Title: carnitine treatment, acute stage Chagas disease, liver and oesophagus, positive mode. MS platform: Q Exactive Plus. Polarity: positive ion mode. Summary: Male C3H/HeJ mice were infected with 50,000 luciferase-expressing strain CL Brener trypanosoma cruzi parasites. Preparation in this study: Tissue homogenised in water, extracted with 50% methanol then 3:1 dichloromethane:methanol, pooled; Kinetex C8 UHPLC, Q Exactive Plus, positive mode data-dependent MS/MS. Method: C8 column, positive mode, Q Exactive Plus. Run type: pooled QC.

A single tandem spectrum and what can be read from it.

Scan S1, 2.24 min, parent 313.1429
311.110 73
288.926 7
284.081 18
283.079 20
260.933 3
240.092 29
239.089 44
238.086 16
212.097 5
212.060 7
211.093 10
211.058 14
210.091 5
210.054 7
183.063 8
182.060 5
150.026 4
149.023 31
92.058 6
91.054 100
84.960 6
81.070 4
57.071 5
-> [M+H]+ of C19H20O4; probably Benzyl butyl phthalate, CCCCOC(=O)c1ccccc1C(=O)OCc1ccccc1 or a near isomer.
